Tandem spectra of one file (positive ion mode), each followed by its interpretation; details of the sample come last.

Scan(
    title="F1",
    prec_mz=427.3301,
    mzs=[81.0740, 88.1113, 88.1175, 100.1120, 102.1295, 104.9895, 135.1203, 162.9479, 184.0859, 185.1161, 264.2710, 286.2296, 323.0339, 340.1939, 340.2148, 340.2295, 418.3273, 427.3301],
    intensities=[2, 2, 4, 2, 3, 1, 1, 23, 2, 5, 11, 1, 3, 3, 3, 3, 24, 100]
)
Low-mass fragments fit 100.1120 C6H14N+, 88.1113 C5H14N+. Formula: undetermined. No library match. Retention time: 8.5 min.

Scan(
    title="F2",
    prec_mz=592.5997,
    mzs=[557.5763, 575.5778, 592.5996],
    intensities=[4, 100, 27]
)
Mass differences fit NH3 to 575.5778. Candidate ion formulas, none certain: C39H78NO2+ (37% of fragment height). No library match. Retention time: 8.6 min.

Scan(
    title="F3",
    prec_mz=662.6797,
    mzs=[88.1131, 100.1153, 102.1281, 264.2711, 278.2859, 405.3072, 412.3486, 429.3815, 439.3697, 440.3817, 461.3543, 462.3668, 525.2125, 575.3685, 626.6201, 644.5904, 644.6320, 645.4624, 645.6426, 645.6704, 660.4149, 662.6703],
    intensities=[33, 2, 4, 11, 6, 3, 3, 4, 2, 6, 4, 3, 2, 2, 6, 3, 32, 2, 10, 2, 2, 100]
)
Low-mass fragments fit 102.1281 C6H16N+, 88.1131 C5H14N+. Formula: undetermined. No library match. Retention time: 8.6 min.

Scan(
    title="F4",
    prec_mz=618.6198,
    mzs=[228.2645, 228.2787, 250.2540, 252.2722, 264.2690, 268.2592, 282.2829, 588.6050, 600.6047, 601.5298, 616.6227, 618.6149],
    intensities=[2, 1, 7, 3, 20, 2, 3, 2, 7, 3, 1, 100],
    assignment=["", "", "C17H32N+", "", "C18H34N+", "", "", "", "", "", "", "precursor"]
)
Ion formula C41H80NO2+; adduct and structure open. Likely class: Sphingolipids. This scan alone may not settle the call. Retention time: 8.7 min.

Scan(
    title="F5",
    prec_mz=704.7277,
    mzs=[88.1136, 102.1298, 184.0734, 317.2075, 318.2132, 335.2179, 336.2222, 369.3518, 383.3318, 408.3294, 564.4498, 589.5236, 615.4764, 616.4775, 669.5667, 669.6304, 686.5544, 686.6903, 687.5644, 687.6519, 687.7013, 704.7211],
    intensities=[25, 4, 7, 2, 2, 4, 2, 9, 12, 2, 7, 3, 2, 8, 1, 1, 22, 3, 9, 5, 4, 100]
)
Mass differences fit NH3 to 687.7013. Low-mass fragments fit 88.1136 C5H14N+. Formula: undetermined. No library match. Retention time: 9.1 min.

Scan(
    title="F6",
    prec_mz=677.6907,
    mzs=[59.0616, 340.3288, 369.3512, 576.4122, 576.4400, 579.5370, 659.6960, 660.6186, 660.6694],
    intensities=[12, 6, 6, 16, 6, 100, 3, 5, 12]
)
Best ion formula, uncertain: C44H89N2O2+. Another ion of the same compound would help confirm this. Retention time: 9.3 min.

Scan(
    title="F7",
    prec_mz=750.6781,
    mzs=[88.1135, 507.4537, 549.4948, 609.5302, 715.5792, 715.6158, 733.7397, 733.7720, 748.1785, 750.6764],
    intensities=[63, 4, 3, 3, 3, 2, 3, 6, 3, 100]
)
Low-mass fragments fit 88.1135 C5H14N+. Candidate ion formulas, none certain: C50H88NO3+ (49% of fragment height). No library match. Retention time: 9.5 min.

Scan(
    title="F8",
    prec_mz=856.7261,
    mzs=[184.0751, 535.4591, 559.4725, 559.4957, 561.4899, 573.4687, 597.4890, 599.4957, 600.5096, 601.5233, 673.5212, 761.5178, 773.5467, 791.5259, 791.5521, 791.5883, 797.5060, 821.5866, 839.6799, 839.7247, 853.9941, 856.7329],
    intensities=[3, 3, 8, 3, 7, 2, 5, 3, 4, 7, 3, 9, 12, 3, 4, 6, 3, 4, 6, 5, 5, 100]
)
Best ion formula, uncertain: C54H96NO6+. What was isolated is the M+2 isotope of that ion. Retention time: 9.8 min.

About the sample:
Source: Mus musculus
Enos background: +/+
Health: control
Genotype: db/m
Material: plasma
Title: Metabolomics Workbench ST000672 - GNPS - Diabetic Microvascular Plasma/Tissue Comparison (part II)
